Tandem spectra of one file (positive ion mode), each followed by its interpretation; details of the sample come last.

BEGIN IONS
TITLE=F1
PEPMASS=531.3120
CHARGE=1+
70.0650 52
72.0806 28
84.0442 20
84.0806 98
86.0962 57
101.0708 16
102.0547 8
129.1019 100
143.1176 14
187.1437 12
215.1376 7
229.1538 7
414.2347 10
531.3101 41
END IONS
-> Ion C23H43N6O8+, likely [M+H]+ of C23H42N6O8; structure open. Retention 1.7 min.
Ranked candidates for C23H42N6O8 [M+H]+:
- CC(C)CC(NC(=O)CN)C(=O)NC(CC(=O)O)C(=O)NC(CCCCN)C(=O)NC(C(=O)O)C(C)C (in silico) 0.15
- none of these 0.85
Peak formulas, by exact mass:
- 531.3101 precursor
- 229.1538 C11H21N2O3+
- 215.1376 C10H19N2O3+
- 187.1437 C9H19N2O2+
- 143.1176 C7H15N2O+
- 129.1019 C6H13N2O+
- 102.0547 C4H8NO2+
- 101.0708 C4H9N2O+
- 86.0962 C5H12N+
- 84.0806 C5H10N+
- 84.0442 C4H6NO+
- 72.0806 C4H10N+
- 70.0650 C4H8N+

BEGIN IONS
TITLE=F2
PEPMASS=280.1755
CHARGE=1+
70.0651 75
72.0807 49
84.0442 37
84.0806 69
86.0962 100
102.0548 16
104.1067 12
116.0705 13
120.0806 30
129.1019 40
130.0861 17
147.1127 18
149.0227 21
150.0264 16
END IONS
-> Small ions: 147.1127 C6H15N2O2+, 130.0861 C6H12NO2+, 129.1019 C6H13N2O+, 116.0705 C5H10NO2+, 104.1067 C5H14NO+, 102.0548 C4H8NO2+, 86.0962 C5H12N+, 84.0806 C5H10N+, 72.0807 C4H10N+, 70.0651 C4H8N+. Commonly read as 86.0962 (leucine or isoleucine immonium), 84.0806 (lysine or pipecolate immonium), 70.0651 (proline immonium), though other structures fit. Formula candidates: C13H22N5O2+ (score 0.10, explains 85%). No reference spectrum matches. Retention 1.9 min.

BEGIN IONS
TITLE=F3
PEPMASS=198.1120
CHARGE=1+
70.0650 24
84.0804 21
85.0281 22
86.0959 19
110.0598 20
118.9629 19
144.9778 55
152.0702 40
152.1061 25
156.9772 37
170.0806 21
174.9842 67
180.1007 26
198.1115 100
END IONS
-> Best ion formula, uncertain: C10H16NO3+. Retention 2.0 min.
Peak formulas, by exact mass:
- 198.1115 precursor
- 180.1007 C10H14NO2+ (H2O lost)
- 170.0806 C8H12NO3+ (C2H4 lost)
- 152.1061 C9H14NO+ (CH2O2 lost)
- 152.0702 C8H10NO2+ (C2H6O lost)
- 110.0598 C6H8NO+ (C4H8O2 lost)
- 86.0959 C5H12N+ (C5H4O3 lost)
- 85.0281 C4H5O2+ (C6H11NO lost)
- 84.0804 C5H10N+ (C5H6O3 lost)
- 70.0650 C4H8N+ (C6H8O3 lost)

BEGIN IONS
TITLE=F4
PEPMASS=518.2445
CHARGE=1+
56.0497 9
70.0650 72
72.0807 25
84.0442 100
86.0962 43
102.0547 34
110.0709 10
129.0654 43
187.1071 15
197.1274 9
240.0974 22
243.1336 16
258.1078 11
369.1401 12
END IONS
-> Ion C21H36N5O10+, likely [M+H]+ of C21H35N5O10; structure open. Retention 2.0 min.
Peak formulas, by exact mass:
- 369.1401 C15H21N4O7+ (C6H15NO3 lost)
- 258.1078 C10H16N3O5+
- 243.1336 C11H19N2O4+
- 240.0974 C10H14N3O4+
- 197.1274 C10H17N2O2+
- 187.1071 C8H15N2O3+
- 129.0654 C5H9N2O2+
- 110.0709 C5H8N3+
- 102.0547 C4H8NO2+
- 86.0962 C5H12N+
- 84.0442 C4H6NO+
- 72.0807 C4H10N+
- 70.0650 C4H8N+
- 56.0497 C3H6N+

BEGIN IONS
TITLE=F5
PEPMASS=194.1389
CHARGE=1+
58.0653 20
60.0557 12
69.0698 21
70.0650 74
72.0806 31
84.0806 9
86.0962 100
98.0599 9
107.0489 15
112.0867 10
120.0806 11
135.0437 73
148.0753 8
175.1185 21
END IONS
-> Small ions: 112.0867 C5H10N3+, 86.0962 C5H12N+, 72.0806 C4H10N+, 58.0653 C3H8N+. Commonly read as 86.0962 (leucine or isoleucine immonium), though other structures fit. No formula scored well. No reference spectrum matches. Retention 2.0 min.

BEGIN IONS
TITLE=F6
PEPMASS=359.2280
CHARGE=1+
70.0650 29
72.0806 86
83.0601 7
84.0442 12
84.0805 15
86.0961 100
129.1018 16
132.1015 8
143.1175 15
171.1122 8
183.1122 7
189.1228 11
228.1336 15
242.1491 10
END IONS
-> Tentatively Gln-Val-Leu, CC(C)CC(NC(=O)C(NC(=O)C(N)CCC(N)=O)C(C)C)C(=O)O or a related isomer (C16H30N4O5, [M+H]+). Retention 2.2 min.
Ranked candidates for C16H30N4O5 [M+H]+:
- Gln-Val-Leu, CC(C)CC(NC(=O)C(NC(=O)C(N)CCC(N)=O)C(C)C)C(=O)O 0.17
- Gln-Val-Ile, CCC(C)C(NC(=O)C(NC(=O)C(N)CCC(N)=O)C(C)C)C(=O)O 0.10
- Gln-Leu-Val, CC(C)CC(NC(=O)C(N)CCC(N)=O)C(=O)NC(C(=O)O)C(C)C 0.05
- none of these 0.68
Peak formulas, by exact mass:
- 242.1491 C11H20N3O3+ (C5H11NO2 lost)
- 228.1336 C10H18N3O3+ (C6H13NO2 lost)
- 189.1228 C8H17N2O3+ (C8H14N2O2 lost)
- 183.1122 C9H15N2O2+ (C7H16N2O3 lost)
- 171.1122 C8H15N2O2+ (C8H16N2O3 lost)
- 143.1175 C7H15N2O+
- 132.1015 C6H14NO2+
- 129.1018 C6H13N2O+
- 86.0961 C5H12N+
- 84.0805 C5H10N+
- 84.0442 C4H6NO+
- 83.0601 C4H7N2+
- 72.0806 C4H10N+
- 70.0650 C4H8N+

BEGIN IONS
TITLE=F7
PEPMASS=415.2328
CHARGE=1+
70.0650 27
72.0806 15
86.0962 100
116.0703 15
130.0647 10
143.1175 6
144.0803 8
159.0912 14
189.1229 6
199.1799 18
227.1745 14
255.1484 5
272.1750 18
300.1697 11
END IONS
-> Ion C22H31N4O4+, likely [M+H]+ of C22H30N4O4; structure open. Class: Carboxylic acids and derivatives. Retention 2.3 min.
Peak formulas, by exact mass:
- 300.1697 C17H22N3O2+ (C5H9NO2 lost)
- 272.1750 C16H22N3O+ (C6H9NO3 lost)
- 255.1484 C16H19N2O+ (C6H12N2O3 lost)
- 227.1745 C12H23N2O2+ (C10H8N2O2 lost)
- 199.1799 C11H23N2O+
- 189.1229 C8H17N2O3+
- 159.0912 C10H11N2+
- 144.0803 C10H10N+
- 143.1175 C7H15N2O+
- 130.0647 C9H8N+
- 116.0703 C5H10NO2+
- 86.0962 C5H12N+
- 72.0806 C4H10N+
- 70.0650 C4H8N+

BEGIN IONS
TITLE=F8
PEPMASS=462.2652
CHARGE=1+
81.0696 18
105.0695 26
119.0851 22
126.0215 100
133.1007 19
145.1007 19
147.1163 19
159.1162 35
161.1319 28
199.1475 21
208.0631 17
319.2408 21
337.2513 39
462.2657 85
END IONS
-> Best ion formula, uncertain: C26H40NO4S+. May be an in-source fragment. Retention 2.5 min.
Peak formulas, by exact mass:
- 462.2657 precursor
- 337.2513 C24H33O+ (C2H7NO3S lost)
- 319.2408 C24H31+ (C2H9NO4S lost)
- 208.0631 C7H14NO4S+
- 199.1475 C15H19+
- 161.1319 C12H17+
- 159.1162 C12H15+
- 147.1163 C11H15+
- 145.1007 C11H13+
- 133.1007 C10H13+
- 126.0215 C2H8NO3S+
- 119.0851 C9H11+
- 105.0695 C8H9+
- 81.0696 C6H9+

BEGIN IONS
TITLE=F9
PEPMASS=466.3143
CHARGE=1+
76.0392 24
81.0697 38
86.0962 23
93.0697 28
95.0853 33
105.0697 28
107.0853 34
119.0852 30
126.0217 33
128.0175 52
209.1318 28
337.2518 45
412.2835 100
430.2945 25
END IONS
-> Likely glycocholic acid, CC(CCC(=O)NCC(=O)O)C1CCC2C3C(O)CC4CC(O)CCC4(C)C3CC(O)C12C (C26H43NO6, [M+H]+). Class: Steroids and steroid derivatives. Retention 2.6 min.
Ranked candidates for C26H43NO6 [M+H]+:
- glycocholic acid, CC(CCC(=O)NCC(=O)O)C1CCC2C3C(O)CC4CC(O)CCC4(C)C3CC(O)C12C 0.74
- CC(CCC(=O)NCC(=O)O)C1CCC2C3(O)CCC4CC(O)CCC4(C)C3CC(O)C12C 0.03
- none of these 0.23
Peak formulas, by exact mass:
- 430.2945 C26H40NO4+ (2 H2O lost)
- 412.2835 C26H38NO3+ (3 H2O lost)
- 337.2518 C24H33O+ (C2H11NO5 lost)
- 209.1318 C16H17+
- 119.0852 C9H11+
- 107.0853 C8H11+
- 105.0697 C8H9+
- 95.0853 C7H11+
- 93.0697 C7H9+
- 86.0962 C5H12N+
- 81.0697 C6H9+
- 76.0392 C2H6NO2+

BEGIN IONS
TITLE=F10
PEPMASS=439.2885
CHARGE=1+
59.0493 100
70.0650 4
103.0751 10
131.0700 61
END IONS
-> Ion C21H43O9+, likely [M+H]+ of C21H42O9; structure open. Class: Organooxygen compounds. Retention 2.6 min.
Ranked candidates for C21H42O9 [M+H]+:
- CC(O)COC(C)COC(C)COC(C)COC(C)COC(C)COC(C)C(=O)O (in silico) 0.15
- CC(O)COC(C)COC(C)COC(C)COC(C)COC(C)COCCC(=O)O 0.09
- none of these 0.76
Peak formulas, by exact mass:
- 131.0700 C6H11O3+
- 103.0751 C5H11O2+
- 59.0493 C3H7O+

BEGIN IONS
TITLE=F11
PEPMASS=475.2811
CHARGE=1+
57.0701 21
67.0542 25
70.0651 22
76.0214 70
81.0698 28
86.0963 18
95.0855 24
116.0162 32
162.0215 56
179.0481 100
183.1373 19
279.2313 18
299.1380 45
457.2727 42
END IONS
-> Best ion formula, uncertain: C23H43N2O6S+. Class: Carboxylic acids and derivatives. Retention 2.7 min.
Peak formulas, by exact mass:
- 457.2727 C23H41N2O5S+ (H2O lost)
- 279.2313 C18H31O2+ (C5H12N2O4S lost)
- 183.1373 C11H19O2+
- 162.0215 C5H8NO3S+
- 116.0162 C4H6NOS+
- 95.0855 C7H11+
- 86.0963 C5H12N+
- 81.0698 C6H9+
- 76.0214 C2H6NS+
- 70.0651 C4H8N+
- 67.0542 C5H7+
- 57.0701 C4H9+

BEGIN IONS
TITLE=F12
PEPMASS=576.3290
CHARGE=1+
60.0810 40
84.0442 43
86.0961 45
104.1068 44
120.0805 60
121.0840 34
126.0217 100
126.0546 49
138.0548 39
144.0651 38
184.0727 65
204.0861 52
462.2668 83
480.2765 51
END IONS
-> Small ions: 144.0651 C6H10NO3+, 138.0548 C7H8NO2+, 126.0546 C6H8NO2+, 120.0805 C8H10N+, 104.1068 C5H14NO+, 86.0961 C5H12N+, 84.0442 C4H6NO+, 60.0810 C3H10N+. Commonly read as 120.0805 (phenylalanine immonium), 104.1068 (choline), 84.0442 (glutamate or glutamine fragment), though other structures fit. No formula scored well. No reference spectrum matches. Retention 2.7 min.

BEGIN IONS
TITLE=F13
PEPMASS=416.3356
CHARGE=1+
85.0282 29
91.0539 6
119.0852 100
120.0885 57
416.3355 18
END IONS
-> Best ion formula, uncertain: C23H46NO5+. Another ion of the same compound would help confirm this. Retention 2.8 min.
Peak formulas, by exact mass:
- 416.3355 precursor
- 119.0852 C9H11+
- 91.0539 C7H7+
- 85.0282 C4H5O2+

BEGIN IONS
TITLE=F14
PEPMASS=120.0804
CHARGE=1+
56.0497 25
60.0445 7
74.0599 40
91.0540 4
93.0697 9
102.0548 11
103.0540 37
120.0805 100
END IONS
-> The ion is C8H10N+. May be an in-source fragment. Retention 2.9 min.
Peak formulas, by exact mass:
- 120.0805 precursor
- 103.0540 C8H7+ (NH3 lost)
- 93.0697 C7H9+ (HCN lost)
- 91.0540 C7H7+ (CH3N lost)
- 56.0497 C3H6N+ (C5H4 lost)

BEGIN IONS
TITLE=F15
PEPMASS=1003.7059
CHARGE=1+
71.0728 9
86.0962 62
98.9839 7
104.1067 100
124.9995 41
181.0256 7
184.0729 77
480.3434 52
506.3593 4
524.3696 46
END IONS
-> Small ions: 104.1067 C5H14NO+, 86.0962 C5H12N+. Commonly read as 104.1067 (choline), though other structures fit. No formula scored well. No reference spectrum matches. Retention 3.0 min.

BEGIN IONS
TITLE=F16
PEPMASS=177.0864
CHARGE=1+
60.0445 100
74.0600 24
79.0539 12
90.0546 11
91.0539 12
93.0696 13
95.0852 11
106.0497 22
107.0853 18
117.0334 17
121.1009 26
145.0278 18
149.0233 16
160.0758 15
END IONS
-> Ion C6H13N2O4+, likely [M+H]+ of C6H12N2O4; structure open. Retention 3.1 min.

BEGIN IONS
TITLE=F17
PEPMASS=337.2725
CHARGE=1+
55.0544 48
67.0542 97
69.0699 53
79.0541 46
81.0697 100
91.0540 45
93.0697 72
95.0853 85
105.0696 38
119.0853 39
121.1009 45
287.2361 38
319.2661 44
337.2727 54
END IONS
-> A weak lead: MG 18:2, C21H38O4, [M+H-H2O]+. Retention 3.4 min.
Peak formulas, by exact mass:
- 337.2727 precursor
- 287.2361 C20H31O+ (CH6O2 lost)
- 121.1009 C9H13+
- 119.0853 C9H11+
- 105.0696 C8H9+
- 95.0853 C7H11+
- 93.0697 C7H9+
- 91.0540 C7H7+
- 81.0697 C6H9+
- 79.0541 C6H7+
- 69.0699 C5H9+
- 67.0542 C5H7+
- 55.0544 C4H7+

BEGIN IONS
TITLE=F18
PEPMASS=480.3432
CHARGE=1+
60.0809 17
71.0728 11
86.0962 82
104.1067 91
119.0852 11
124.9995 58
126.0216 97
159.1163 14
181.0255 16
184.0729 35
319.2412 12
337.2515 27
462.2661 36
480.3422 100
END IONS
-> Ion C24H51NO6P+, likely [M+H]+ of C24H50NO6P; structure open. Another ion of the same compound would help confirm this. Retention 3.4 min.
Peak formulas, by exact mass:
- 480.3422 precursor
- 184.0729 C5H15NO4P+
- 181.0255 C5H10O5P+
- 159.1163 C12H15+
- 124.9995 C2H6O4P+
- 119.0852 C9H11+
- 104.1067 C5H14NO+
- 86.0962 C5H12N+
- 60.0809 C3H10N+

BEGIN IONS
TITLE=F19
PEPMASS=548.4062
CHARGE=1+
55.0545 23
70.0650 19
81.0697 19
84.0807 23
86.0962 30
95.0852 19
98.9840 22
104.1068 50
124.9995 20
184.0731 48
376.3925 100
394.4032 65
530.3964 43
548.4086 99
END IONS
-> Ion C29H59NO6P+, likely [M+H]+ of C29H58NO6P; structure open. Class: Glycerophospholipids. Retention 3.4 min.
Peak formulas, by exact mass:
- 548.4086 precursor
- 530.3964 C29H57NO5P+ (H2O lost)
- 394.4032 C26H52NO+ (C3H7O5P lost)
- 376.3925 C26H50N+ (C3H9O6P lost)
- 184.0731 C5H15NO4P+
- 124.9995 C2H6O4P+
- 104.1068 C5H14NO+
- 98.9840 H4O4P+
- 95.0852 C7H11+
- 86.0962 C5H12N+
- 84.0807 C5H10N+
- 81.0697 C6H9+
- 70.0650 C4H8N+
- 55.0545 C4H7+

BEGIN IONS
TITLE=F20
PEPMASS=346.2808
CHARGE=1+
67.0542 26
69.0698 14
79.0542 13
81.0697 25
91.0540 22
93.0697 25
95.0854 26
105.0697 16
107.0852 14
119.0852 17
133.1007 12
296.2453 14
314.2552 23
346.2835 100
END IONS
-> Neutral losses: CH4O to 314.2552. Small ions: 133.1007 C10H13+, 119.0852 C9H11+, 107.0852 C8H11+, 105.0697 C8H9+, 95.0854 C7H11+, 93.0697 C7H9+, 91.0540 C7H7+, 81.0697 C6H9+, 79.0542 C6H7+, 69.0698 C5H9+, 67.0542 C5H7+. Commonly read as 91.0540 (benzyl or tropylium), though other structures fit. No formula scored well. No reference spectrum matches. Retention 3.5 min.

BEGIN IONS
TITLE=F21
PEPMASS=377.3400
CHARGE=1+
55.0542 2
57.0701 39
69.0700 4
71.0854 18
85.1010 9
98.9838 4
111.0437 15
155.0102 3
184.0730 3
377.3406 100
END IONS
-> Tentatively 5-Nonadecylresorcinol, CCCCCCCCCCCCCCCCCCCc1cc(O)cc(O)c1 or a related isomer (C25H44O2, [M+H]+). Class: Phenols. Retention 3.6 min.
Ranked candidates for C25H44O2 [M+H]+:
- 5-Nonadecylresorcinol, CCCCCCCCCCCCCCCCCCCc1cc(O)cc(O)c1 0.58
- none of these 0.42
Peak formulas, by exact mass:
- 377.3406 precursor
- 111.0437 C6H7O2+
- 85.1010 C6H13+
- 71.0854 C5H11+
- 69.0700 C5H9+
- 57.0701 C4H9+
- 55.0542 C4H7+

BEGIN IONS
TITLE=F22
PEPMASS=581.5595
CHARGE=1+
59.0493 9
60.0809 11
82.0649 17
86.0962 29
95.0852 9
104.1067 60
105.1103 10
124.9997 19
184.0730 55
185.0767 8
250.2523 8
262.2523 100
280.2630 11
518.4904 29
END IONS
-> Small ions: 104.1067 C5H14NO+, 95.0852 C7H11+, 86.0962 C5H12N+, 82.0649 C5H8N+, 60.0809 C3H10N+, 59.0493 C3H7O+. Commonly read as 104.1067 (choline), though other structures fit. No formula scored well. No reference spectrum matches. Retention 3.8 min.

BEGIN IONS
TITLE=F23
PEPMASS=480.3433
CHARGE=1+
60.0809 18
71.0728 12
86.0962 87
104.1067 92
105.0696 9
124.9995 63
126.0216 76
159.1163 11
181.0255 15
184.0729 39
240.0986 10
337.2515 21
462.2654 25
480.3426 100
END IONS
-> Best ion formula, uncertain: C24H51NO6P+. Another ion of the same compound would help confirm this. Retention 3.8 min.
Peak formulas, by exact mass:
- 480.3426 precursor
- 240.0986 C8H19NO5P+
- 184.0729 C5H15NO4P+
- 181.0255 C5H10O5P+
- 159.1163 C12H15+
- 124.9995 C2H6O4P+
- 105.0696 C8H9+
- 104.1067 C5H14NO+
- 86.0962 C5H12N+
- 60.0809 C3H10N+

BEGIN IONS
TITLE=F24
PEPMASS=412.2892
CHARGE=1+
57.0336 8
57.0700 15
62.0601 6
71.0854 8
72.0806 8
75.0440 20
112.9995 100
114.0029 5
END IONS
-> Small ions: 75.0440 C3H7O2+, 72.0806 C4H10N+, 71.0854 C5H11+, 62.0601 C2H8NO+, 57.0700 C4H9+, 57.0336 C3H5O+. No formula scored well. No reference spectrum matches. Retention 3.8 min.

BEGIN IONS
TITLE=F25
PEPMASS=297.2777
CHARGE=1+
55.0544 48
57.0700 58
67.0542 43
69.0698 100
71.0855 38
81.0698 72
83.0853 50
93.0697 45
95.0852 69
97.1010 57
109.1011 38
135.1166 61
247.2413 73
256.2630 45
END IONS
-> A weak lead: FA 18:1 methyl ester, C19H36O2, [M+H]+. Retention 4.1 min.
Peak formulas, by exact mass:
- 247.2413 C18H31+ (CH6O2 lost)
- 135.1166 C10H15+ (C9H22O2 lost)
- 109.1011 C8H13+ (C11H24O2 lost)
- 97.1010 C7H13+
- 95.0852 C7H11+
- 93.0697 C7H9+
- 83.0853 C6H11+
- 81.0698 C6H9+
- 71.0855 C5H11+
- 69.0698 C5H9+
- 67.0542 C5H7+
- 57.0700 C4H9+
- 55.0544 C4H7+

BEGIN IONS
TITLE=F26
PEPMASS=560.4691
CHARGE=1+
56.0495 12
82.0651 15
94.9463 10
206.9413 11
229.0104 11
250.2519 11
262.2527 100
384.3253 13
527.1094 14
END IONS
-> Formula candidates: C32H66NO4S+ (score 0.68, explains 63%). Under C32H66NO4S+: fragment formulas: 262.2527 C18H32N+, 250.2519 C17H32N+, 82.0651 C5H8N+, 56.0495 C3H6N+. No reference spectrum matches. Retention 4.2 min.

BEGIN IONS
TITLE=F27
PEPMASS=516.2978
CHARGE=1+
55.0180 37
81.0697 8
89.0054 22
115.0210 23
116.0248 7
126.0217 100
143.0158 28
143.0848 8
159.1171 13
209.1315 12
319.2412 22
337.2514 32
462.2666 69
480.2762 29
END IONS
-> Likely Taurocholic acid, CC(CCC(=O)NCCS(=O)(=O)O)C1CCC2C3C(O)CC4CC(O)CCC4(C)C3CC(O)C12C or a close isomer (C26H45NO7S, [M+H]+). Class: Steroids and steroid derivatives. Retention 4.4 min.
Ranked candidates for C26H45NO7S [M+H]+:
- taurohyocholic acid, CC(CCC(=O)NCCS(=O)(=O)O)C1CCC2C3C(O)C(O)C4CC(O)CCC4(C)C3CCC12C 0.10
- CC(CCC(=O)NCCS(=O)(=O)O)C1CCC2C3(O)CCC4CC(O)CCC4(C)C3CC(O)C12C 0.07
- Taurocholic acid, CC(CCC(=O)NCCS(=O)(=O)O)C1CCC2C3C(O)CC4CC(O)CCC4(C)C3CC(O)C12C 0.04
- none of these 0.79
Peak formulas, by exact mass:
- 480.2762 C26H42NO5S+ (2 H2O lost)
- 462.2666 C26H40NO4S+ (3 H2O lost)
- 337.2514 C24H33O+ (C2H13NO6S lost)
- 319.2412 C24H31+ (C2H15NO7S lost)
- 209.1315 C16H17+
- 159.1171 C12H15+
- 143.0848 C11H11+
- 143.0158 C6H7O2S+
- 126.0217 C2H8NO3S+
- 115.0210 C5H7OS+
- 89.0054 C3H5OS+
- 81.0697 C6H9+
- 55.0180 C3H3O+

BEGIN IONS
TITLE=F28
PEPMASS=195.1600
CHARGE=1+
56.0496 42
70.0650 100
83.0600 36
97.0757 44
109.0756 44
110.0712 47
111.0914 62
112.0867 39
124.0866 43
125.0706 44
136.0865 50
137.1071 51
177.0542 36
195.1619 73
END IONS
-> Neutral losses: C3H9N to 136.0865. Formula candidates: C10H19N4+ (score 0.86, explains 73%). Top candidate: [M+H]+ of C10H18N4. Under C10H19N4+: fragment formulas: 137.1071 C8H13N2+, 136.0865 C7H10N3+, 124.0866 C6H10N3+, 112.0867 C5H10N3+, 111.0914 C6H11N2+, 110.0712 C5H8N3+, 109.0756 C6H9N2+, 97.0757 C5H9N2+, 83.0600 C4H7N2+, 70.0650 C4H8N+, 56.0496 C3H6N+. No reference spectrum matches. Retention 5.1 min.

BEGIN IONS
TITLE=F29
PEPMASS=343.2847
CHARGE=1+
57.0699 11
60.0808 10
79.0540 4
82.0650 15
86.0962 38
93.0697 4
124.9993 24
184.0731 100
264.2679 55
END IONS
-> Small ions: 86.0962 C5H12N+, 82.0650 C5H8N+, 60.0808 C3H10N+, 57.0699 C4H9+. No formula scored well. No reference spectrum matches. Retention 5.3 min.

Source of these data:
Organism or sample type: Mus musculus
MS platform: Q Exactive
Preparation in this study: Aqueous-organic mixed extraction of stomach tissue; reverse phase C8 LC, Q Exactive Plus, positive ESI, data-dependent MS2.
This injection: method: C8 reverse phase, positive ESI, Q Exactive Plus, ddMS2; time: 12 days; stomach position: left; health: Chagas disease (infected); material: stomach tissue
Project: Mice GIMap Stomach Positive
